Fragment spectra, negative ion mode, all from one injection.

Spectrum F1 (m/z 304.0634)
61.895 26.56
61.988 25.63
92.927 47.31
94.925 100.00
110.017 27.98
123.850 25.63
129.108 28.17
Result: Likely inorganic or metal-containing ion. Retention time: 168 s. CE 35.

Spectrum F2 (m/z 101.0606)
57.034 25.73 [C3H5O-]
59.014 100.00 [C2H3O2-]
60.017 15.65
101.060 27.56 [precursor]
Result: Ion C5H9O2-, likely [M-H]- of C5H10O2; structure open. The spectrum may be mixed. Retention time: 168 s. CE 35.
Structure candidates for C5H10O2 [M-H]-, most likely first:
isovalerate, CC(C)CC(=O)O (31%)
Propyl acetate, CCCOC(C)=O (11%)
Isopropyl acetate, CC(=O)OC(C)C (7%)
Pivalic acid, CC(C)(C)C(=O)O (5%)
Methyl isobutyrate, COC(=O)C(C)C (4%)
other (42%)

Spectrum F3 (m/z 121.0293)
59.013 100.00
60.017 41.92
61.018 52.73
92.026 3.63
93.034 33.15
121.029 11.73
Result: Ion C7H5O2-, likely [M-H]- of C7H6O2; structure open. Retention time: 169 s. CE 35.

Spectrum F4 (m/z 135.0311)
59.013 16.47
65.014 17.41 [C3HN2-]
66.009 10.36
92.025 100.00 [C4H2N3-]
99.925 84.08
135.031 53.02 [precursor]
Result: Ion formula C5H3N4O-; adduct and structure open. Class: Imidazopyrimidines. This scan alone may not settle the call. The spectrum may be mixed. Retention time: 170 s. CE 35.

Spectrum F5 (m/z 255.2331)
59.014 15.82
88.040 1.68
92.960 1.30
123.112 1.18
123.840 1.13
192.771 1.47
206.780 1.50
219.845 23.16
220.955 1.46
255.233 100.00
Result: Ion C16H31O2-, likely [M-H]- of C16H32O2; structure open. Retention time: 170 s. CE 35.

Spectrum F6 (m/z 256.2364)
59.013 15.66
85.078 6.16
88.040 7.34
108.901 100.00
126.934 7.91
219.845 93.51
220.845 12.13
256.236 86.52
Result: Ion formula C16H31O2-; adduct and structure open. The selected precursor is its M+1 isotope peak. The spectrum may be mixed. Retention time: 170 s. CE 35.

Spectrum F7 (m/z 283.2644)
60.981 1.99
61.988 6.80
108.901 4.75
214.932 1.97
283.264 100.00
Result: Tentative composition C18H35O2-. Retention time: 170 s. CE 35.

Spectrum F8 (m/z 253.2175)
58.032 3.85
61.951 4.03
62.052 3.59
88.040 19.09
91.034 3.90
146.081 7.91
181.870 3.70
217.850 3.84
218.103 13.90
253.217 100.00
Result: Ion formula C16H29O2-; adduct and structure open. This scan alone may not settle the call. Retention time: 171 s. CE 35.

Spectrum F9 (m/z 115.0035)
71.013 100.00 [C3H3O2-]
86.948 12.72
Result: Tentative composition C4H3O4-. This scan alone may not settle the call. Retention time: 171 s. CE 35.
Structure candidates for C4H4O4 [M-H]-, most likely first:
Fumaric acid, O=C(O)C=CC(=O)O (21%)
2-oxooxetane-3-carboxylic acid, O=C(O)C1COC1=O (3%)
other (76%)

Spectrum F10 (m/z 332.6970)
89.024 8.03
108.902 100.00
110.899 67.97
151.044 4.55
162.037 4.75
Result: Likely inorganic or metal-containing ion. Retention time: 171 s. CE 35.

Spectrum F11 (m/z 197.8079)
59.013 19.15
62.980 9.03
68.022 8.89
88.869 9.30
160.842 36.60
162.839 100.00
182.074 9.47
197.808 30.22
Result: Likely inorganic or metal-containing ion. Retention time: 171 s. CE 35.

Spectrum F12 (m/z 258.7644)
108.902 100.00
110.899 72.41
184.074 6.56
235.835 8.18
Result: Likely inorganic or metal-containing ion. Retention time: 171 s. CE 35.

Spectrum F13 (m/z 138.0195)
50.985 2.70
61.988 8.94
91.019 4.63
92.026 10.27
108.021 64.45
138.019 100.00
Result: Ion formula C6H4NO3-; adduct and structure open. Retention time: 172 s. CE 35.

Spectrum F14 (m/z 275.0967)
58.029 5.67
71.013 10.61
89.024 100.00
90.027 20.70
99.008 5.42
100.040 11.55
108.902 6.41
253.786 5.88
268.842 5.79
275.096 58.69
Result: Ion C11H16NO7-, likely [M-H]- of C11H17NO7; structure open. The selected precursor is its M+1 isotope peak. Retention time: 172 s. CE 35.

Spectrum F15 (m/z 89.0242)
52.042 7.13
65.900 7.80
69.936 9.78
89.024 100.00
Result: Ion formula C3H5O3-; adduct and structure open. This scan alone may not settle the call. Retention time: 172 s. CE 35.

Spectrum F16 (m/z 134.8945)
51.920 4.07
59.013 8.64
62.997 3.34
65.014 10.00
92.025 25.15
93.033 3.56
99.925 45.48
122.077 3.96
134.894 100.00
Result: No confident formula. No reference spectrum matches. Retention time: 172 s. CE 35.

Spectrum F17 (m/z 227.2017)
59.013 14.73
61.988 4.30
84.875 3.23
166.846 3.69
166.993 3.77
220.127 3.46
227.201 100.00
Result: Ion formula C14H27O2-; adduct and structure open. Retention time: 173 s. CE 35.

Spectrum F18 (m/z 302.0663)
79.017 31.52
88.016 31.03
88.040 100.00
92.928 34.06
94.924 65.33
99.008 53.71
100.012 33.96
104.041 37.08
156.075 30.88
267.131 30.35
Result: Tentative composition C10H13ClN5O4-. This scan alone may not settle the call. Retention time: 173 s. CE 35.

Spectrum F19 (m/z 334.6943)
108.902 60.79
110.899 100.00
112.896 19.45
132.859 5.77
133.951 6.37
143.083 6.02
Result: Likely inorganic or metal-containing ion. Retention time: 173 s. CE 35.

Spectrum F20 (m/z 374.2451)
59.013 15.19 [C2H3O2-]
61.906 7.01
76.001 7.76
92.928 12.92
99.008 34.30 [C4H3O3-]
314.000 7.14
342.403 7.06
374.244 100.00 [precursor]
Result: Tentative composition C21H32N3O3-. Class: Benzene and substituted derivatives. Another ion of the same compound would help confirm this. The spectrum may be mixed. Retention time: 174 s. CE 35.

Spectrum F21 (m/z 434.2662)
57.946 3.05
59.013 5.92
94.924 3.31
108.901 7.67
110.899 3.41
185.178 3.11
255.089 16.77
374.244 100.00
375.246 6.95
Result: Precursor loses C2H4O2 to 374.244. Tentative formulas, best first: C23H36N3O5- 0.37. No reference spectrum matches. Retention time: 174 s. CE 35.

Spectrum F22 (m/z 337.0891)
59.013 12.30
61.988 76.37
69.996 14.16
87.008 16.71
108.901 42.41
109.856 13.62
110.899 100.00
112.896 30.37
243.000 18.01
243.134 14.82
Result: No confident formula. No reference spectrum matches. The spectrum may be mixed. Retention time: 175 s. CE 35.

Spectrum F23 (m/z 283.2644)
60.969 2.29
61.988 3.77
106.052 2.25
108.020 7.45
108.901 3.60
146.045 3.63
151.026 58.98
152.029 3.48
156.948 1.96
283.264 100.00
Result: Tentative composition C18H35O2-. Retention time: 176 s. CE 35.

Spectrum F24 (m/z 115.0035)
71.013 100.00 [C3H3O2-]
75.067 17.44
107.955 18.74
Result: Ion C4H3O4-, likely [M-H]- of C4H4O4; structure open. The spectrum may be mixed. Retention time: 176 s. CE 35.
Structure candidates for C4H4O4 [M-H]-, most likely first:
Fumaric acid, O=C(O)C=CC(=O)O (26%)
other (74%)

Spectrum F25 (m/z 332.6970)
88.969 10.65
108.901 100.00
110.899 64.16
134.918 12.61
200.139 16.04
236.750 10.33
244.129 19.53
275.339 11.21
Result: Likely inorganic or metal-containing ion. This scan alone may not settle the call. Retention time: 177 s. CE 35.

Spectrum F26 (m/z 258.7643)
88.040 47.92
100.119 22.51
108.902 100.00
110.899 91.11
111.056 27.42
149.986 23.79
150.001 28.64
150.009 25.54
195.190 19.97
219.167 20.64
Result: No confident formula. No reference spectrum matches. Retention time: 177 s. CE 35.

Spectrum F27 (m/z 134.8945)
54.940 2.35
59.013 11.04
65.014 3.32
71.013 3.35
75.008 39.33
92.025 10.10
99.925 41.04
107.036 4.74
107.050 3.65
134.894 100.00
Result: No confident formula. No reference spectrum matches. Retention time: 178 s. CE 35.

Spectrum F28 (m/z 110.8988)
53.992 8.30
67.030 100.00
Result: Likely inorganic or metal-containing ion. This scan alone may not settle the call. Retention time: 178 s. CE 35.

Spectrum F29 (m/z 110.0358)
66.034 3.68
67.030 100.00 [C3H3N2-]
87.021 4.33
110.036 34.16 [precursor]
Result: Tentative composition C4H4N3O-. Retention time: 178 s. CE 35.

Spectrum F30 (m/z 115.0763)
71.014 100.00 [C3H3O2-]
72.094 22.53
74.922 21.88
90.046 22.63
115.076 55.37 [precursor]
Result: Ion formula C6H11O2-; adduct and structure open. This scan alone may not settle the call. The spectrum may be mixed. Retention time: 179 s. CE 35.

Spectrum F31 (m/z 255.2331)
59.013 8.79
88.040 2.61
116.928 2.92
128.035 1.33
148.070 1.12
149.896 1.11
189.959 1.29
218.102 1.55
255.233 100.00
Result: Ion formula C16H31O2-; adduct and structure open. Retention time: 179 s. CE 35.

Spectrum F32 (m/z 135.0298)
59.013 24.64 [C2H3O2-]
71.013 11.59 [C3H3O2-]
75.008 94.40 [C2H3O3-]
84.962 5.77
86.933 5.39
92.025 15.95
98.005 5.41
99.925 100.00
107.050 8.32
135.029 17.79 [precursor]
Result: Tentative composition C4H7O5-. The spectrum may be mixed. Retention time: 180 s. CE 35.

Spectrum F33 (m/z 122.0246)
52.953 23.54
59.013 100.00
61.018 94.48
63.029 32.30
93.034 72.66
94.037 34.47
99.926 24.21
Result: Tentative composition C6H4NO2-. This scan alone may not settle the call. Retention time: 180 s. CE 35.

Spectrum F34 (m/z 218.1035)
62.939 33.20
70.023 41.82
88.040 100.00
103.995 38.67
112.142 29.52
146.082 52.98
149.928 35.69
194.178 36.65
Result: [M-H]- of C9H17NO5; best candidate, uncertain: pantothenic acid, CC(C)(CO)C(O)C(=O)NCCC(=O)O. Some main peaks are unassigned, so the spectrum may be mixed. Retention time: 181 s. CE 35.

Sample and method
Organism or sample type: Vibrio cholerae
MS platform: Thermo Fusion Orbitrap
Strain: N16961 background
Method: hilic neg
Material: bacterial cells
Sample: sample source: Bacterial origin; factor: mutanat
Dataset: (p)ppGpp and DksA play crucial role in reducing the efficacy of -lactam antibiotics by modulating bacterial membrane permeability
